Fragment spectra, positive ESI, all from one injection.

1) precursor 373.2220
95.0848 11 C7H11+
109.1017 22 C8H13+
110.9205 13
119.0872 13
121.1016 11 C9H13+
122.1013 11
127.0804 11
135.1169 35 C10H15+
151.1446 16
163.1117 12 C11H15O+
176.1532 24
182.0892 11
193.1580 26 C13H21O+
209.0712 11
211.1688 100 C13H23O2+
212.1768 19
304.1131 12
337.2016 20 C19H29O5+ loss of 2 H2O
-> Likely formula C19H32O7 ([M+H]+, ion C19H33O7+). RT = 194 s

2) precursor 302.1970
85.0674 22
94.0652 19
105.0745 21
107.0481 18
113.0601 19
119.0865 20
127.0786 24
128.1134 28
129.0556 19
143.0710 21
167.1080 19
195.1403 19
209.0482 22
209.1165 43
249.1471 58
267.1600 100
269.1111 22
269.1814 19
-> Best ion formula, uncertain: C15H28NO5+. Some main peaks are unassigned, so the spectrum may be mixed. RT = 194 s

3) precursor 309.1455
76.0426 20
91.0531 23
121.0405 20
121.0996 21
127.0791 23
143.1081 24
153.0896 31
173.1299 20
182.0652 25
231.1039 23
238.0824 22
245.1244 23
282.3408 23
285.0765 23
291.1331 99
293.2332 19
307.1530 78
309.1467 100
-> Best ion formula, uncertain: C15H21N2O5+. This scan alone may not settle the call. RT = 195 s

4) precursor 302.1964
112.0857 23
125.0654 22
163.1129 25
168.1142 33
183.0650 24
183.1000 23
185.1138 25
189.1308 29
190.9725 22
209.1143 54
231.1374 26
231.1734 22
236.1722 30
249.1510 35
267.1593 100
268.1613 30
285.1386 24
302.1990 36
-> Best ion formula, uncertain: C15H28NO5+. RT = 195 s

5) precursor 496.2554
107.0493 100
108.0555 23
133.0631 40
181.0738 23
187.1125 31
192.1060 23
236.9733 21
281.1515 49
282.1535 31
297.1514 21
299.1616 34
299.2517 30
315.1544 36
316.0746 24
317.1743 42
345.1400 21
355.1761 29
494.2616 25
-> Best ion formula, uncertain: C25H38NO9+. RT = 196 s

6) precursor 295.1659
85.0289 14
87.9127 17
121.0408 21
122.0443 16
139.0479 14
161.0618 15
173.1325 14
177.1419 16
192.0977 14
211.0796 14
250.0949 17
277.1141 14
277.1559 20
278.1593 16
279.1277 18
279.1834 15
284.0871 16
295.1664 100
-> Best ion formula, uncertain: C15H23N2O4+. This scan alone may not settle the call. Some main peaks are unassigned, so the spectrum may be mixed. RT = 196 s

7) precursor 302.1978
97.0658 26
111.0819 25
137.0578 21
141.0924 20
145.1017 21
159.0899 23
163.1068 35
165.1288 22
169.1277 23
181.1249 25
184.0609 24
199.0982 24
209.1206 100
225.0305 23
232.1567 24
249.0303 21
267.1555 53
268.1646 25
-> Best ion formula, uncertain: C15H28NO5+. This scan alone may not settle the call. Some main peaks are unassigned, so the spectrum may be mixed. RT = 197 s

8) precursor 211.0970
95.0725 4
105.0337 36 C7H5O+
106.0395 4
121.0601 4
125.0960 5 C8H13O+ loss of C3H2O3
133.1000 4 C10H13+ loss of CH2O4
143.8902 4
148.8639 3
149.0313 5
149.0600 100 C9H9O2+ loss of C2H6O2
150.0625 17
167.1068 4 C10H15O2+ loss of CO2
188.0687 4
193.1212 4
195.0682 4
195.1193 3
199.0645 4
211.0964 10 C11H15O4+ (precursor)
-> Tentatively 2-(2-Hydroxyethoxy)ethyl benzoate, O=C(OCCOCCO)c1ccccc1 (C11H14O4, [M+H]+). This scan alone may not settle the call. RT = 198 s.
Chance of each structure for C11H14O4 [M+H]+: 2-(2-Hydroxyethoxy)ethyl benzoate, O=C(OCCOCCO)c1ccccc1 52% | 2-(1-hydroxyethoxy)ethyl benzoate, CC(O)OCCOC(=O)c1ccccc1 3% | none of these 45%

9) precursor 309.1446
121.0432 8
123.0786 8
155.1032 11
163.1143 8
199.0757 7 C13H11O2+
211.1299 7
220.0690 10
246.8453 7
247.1518 8
251.0893 7 C13H15O5+ loss of C2H6N2
262.1486 7
273.1162 8
291.1350 100 C15H19N2O4+ loss of H2O
292.1391 15
292.1720 8
300.1464 7
307.1497 26
309.1461 79 C15H21N2O5+ (precursor)
-> Likely formula C15H20N2O5 ([M+H]+, ion C15H21N2O5+). This scan alone may not settle the call. RT = 198 s

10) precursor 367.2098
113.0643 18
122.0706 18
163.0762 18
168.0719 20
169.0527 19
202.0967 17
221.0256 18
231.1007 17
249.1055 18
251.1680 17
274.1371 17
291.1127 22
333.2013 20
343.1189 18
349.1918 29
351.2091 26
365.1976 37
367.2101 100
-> Best ion formula, uncertain: C18H32NaO6+. This scan alone may not settle the call. Some main peaks are unassigned, so the spectrum may be mixed. RT = 198 s

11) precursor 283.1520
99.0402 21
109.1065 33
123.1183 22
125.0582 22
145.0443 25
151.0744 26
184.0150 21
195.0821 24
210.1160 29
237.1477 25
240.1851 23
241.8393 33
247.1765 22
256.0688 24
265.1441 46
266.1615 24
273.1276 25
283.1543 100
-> Best ion formula, uncertain: C15H23O5+. This scan alone may not settle the call. Some main peaks are unassigned, so the spectrum may be mixed. RT = 198 s

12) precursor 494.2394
107.0493 68 C7H7O+
123.0455 34
133.0653 67 C9H9O+
133.1000 29 C10H13+
151.0377 48 C8H7O3+
169.0513 28 C11H7NO+•
173.1168 28 C9H17O3+
183.1370 31 C11H19O2+
199.0785 32
235.0919 28
237.0069 28
246.0807 31 C6H16NO9+
281.1377 44 C15H21O5+
297.1481 77 C19H21O3+
298.1483 32 C11H24NO8+
315.1583 100 C19H23O4+
316.1584 41 C11H26NO9+
461.2985 34
-> Best ion formula, uncertain: C25H36NO9+. RT = 198 s

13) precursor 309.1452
92.0555 5
121.0387 13 C6H5N2O+
122.0486 4
141.0977 5
162.0421 4
189.0925 4
230.1347 5
257.0655 4
267.7368 4
273.1246 7 C15H17N2O3+ loss of 2 H2O
274.1305 6
275.1671 4
275.1980 5
291.1345 100 C15H19N2O4+ loss of H2O
292.1377 21
293.1453 7
307.1533 4
309.1468 85 C15H21N2O5+ (precursor)
-> Likely formula C15H20N2O5 ([M+H]+, ion C15H21N2O5+). This scan alone may not settle the call. RT = 199 s

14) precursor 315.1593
107.0131 10
107.0497 100 C7H7O+
108.0552 16
125.0949 12 C8H13O+
133.0650 62 C9H9O+
134.0700 9
149.0605 15 C9H9O2+
150.0614 15
159.0815 14 C11H11O+
178.0949 9
191.1074 10 C12H15O2+
223.0739 14
244.1293 10
247.0671 10
279.1424 19
291.0958 10
297.1448 14
298.1468 12
-> Likely formula C19H22O4 ([M+H]+, ion C19H23O4+). RT = 199 s

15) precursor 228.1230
95.0841 5
105.0345 19 C7H5O+
106.0365 5
107.0855 5 C8H11+
112.0856 5
116.9829 5
119.0844 7 C9H11+
135.1214 5
142.1001 5
149.0595 100 C9H9O2+ loss of C2H9NO2
150.0652 10
150.0888 7
151.0611 5
167.1480 5
207.8801 6
211.0954 31 C11H15O4+ loss of NH3
211.1374 9
213.1120 7
-> Best ion formula, uncertain: C11H18NO4+. RT = 200 s.
Chance of each structure for C11H14O4 [M+NH4]+: 2-(2-Hydroxyethoxy)ethyl benzoate, O=C(OCCOCCO)c1ccccc1 13% | none of these 87%

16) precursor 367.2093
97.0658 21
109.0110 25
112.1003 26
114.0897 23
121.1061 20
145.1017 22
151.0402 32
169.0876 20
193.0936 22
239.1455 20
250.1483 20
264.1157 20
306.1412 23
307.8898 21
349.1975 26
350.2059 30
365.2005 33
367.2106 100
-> Best ion formula, uncertain: C18H32NaO6+. This scan alone may not settle the call. RT = 200 s

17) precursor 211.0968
105.0331 33 C7H5O+ benzoyl
106.0370 6
106.8795 2
137.0205 2
146.1140 5
149.0600 100 C9H9O2+ (*CCOC(=O)c1ccccc1)
150.0643 11
150.0985 3
151.1623 2
165.0906 3
167.1119 3
180.0989 4
193.1405 2
194.0782 2
195.1299 3
195.1487 3
201.0944 3
211.0982 7 C11H15O4+ (precursor)
-> [M+H]+ of C11H14O4, probably 2-(2-Hydroxyethoxy)ethyl benzoate, O=C(OCCOCCO)c1ccccc1. Likely class: Benzene and substituted derivatives. This scan alone may not settle the call. RT = 200 s.
Chance of each structure for C11H14O4 [M+H]+: 2-(2-Hydroxyethoxy)ethyl benzoate, O=C(OCCOCCO)c1ccccc1 74% | none of these 26%

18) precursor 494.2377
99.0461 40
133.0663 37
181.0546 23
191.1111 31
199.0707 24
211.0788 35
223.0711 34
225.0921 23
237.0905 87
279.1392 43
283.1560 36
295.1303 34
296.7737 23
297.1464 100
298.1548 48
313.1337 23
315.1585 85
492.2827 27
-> Best ion formula, uncertain: C25H36NO9+. RT = 201 s

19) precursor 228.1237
95.0860 6 C7H11+
105.0341 36 C7H5O+ benzoyl
106.0385 10
107.0357 5
109.8553 6
111.0462 11
128.0279 7
149.0600 100 C9H9O2+ (*CCOC(=O)c1ccccc1)
150.0653 11
154.0898 6
188.1014 6
209.1488 6
210.0180 6
211.0958 37 C11H15O4+ loss of NH3
211.1286 6
211.1517 6
212.0971 13
213.1134 6
-> [M+NH4]+ of C11H14O4, probably 2-(2-Hydroxyethoxy)ethyl benzoate, O=C(OCCOCCO)c1ccccc1. Likely class: Benzene and substituted derivatives. RT = 201 s.
Chance of each structure for C11H14O4 [M+NH4]+: 2-(2-Hydroxyethoxy)ethyl benzoate, O=C(OCCOCCO)c1ccccc1 72% | none of these 28%

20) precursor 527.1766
99.0417 6
125.0560 8
137.0610 8
172.9861 6
181.0498 100 C9H9O4+
182.0512 15
185.0828 43
199.0589 14 C9H11O5+
231.0616 6
244.1449 6
247.1141 6
275.0917 6 C15H15O5+
301.0994 5
316.1241 5
325.0967 7
343.1031 20 C15H19O9+
344.1148 7
373.0913 5
-> Likely formula C24H30O13 ([M+H]+, ion C24H31O13+). This scan alone may not settle the call. RT = 203 s.
Chance of each structure for C24H30O13 [M+H]+: COc1cc(C(=O)OCC2OC(Oc3cc(OC)c(OC)c(OC)c3)C(O)C(O)C2O)cc(OC)c1O 11% | COc1cc(OC)c(OC2OC(COC(=O)c3cc(OC)c(O)c(OC)c3)C(O)C(O)C2O)c(OC)c1 (in silico) 10% | none of these 79%

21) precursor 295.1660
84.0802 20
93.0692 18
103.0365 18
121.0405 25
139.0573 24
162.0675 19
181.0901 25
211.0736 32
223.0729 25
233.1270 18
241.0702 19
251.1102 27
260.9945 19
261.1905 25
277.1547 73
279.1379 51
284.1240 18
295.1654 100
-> Best ion formula, uncertain: C15H23N2O4+. This scan alone may not settle the call. Some main peaks are unassigned, so the spectrum may be mixed. RT = 203 s

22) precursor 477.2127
99.0857 15
199.0763 23 C13H11O2+
211.0778 28
219.0786 20 C16H11O+
225.0992 16
232.0931 15
233.0828 22
234.1845 17
237.0921 17 C16H13O2+
238.0977 19 C16H14O2+•
241.0871 18 C15H13O3+
251.1066 28 C17H15O2+
261.1319 17 C12H21O6+
279.1396 81 C19H19O2+
280.1449 38
297.1487 100 C19H21O3+
298.1506 23
315.1699 25
-> Best ion formula, uncertain: C25H33O9+. RT = 204 s.
Chance of each structure for C25H32O9 [M+H]+: OCC1OC(OC2CCc3ccc(O)c(c3)-c3cc(ccc3O)CCC(O)C2)C(O)C(O)C1O 13% | none of these 87%

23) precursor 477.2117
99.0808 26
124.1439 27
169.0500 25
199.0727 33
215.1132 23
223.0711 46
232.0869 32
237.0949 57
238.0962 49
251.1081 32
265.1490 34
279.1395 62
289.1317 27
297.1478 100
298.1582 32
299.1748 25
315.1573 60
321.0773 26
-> Best ion formula, uncertain: C25H33O9+. RT = 205 s

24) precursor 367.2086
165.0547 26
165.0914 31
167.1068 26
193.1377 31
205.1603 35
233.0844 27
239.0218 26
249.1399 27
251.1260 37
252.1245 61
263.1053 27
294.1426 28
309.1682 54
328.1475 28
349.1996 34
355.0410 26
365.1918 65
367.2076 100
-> Best ion formula, uncertain: C18H32NaO6+. This scan alone may not settle the call. RT = 205 s

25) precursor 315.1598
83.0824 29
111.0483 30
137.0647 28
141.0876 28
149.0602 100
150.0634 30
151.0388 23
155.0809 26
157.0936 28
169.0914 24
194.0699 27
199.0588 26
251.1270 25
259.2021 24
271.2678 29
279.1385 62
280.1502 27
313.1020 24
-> Best ion formula, uncertain: C19H23O4+. Some main peaks are unassigned, so the spectrum may be mixed. RT = 205 s

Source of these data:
Species named by the depositors: Homo sapiens
Instrument: maXis
Preparation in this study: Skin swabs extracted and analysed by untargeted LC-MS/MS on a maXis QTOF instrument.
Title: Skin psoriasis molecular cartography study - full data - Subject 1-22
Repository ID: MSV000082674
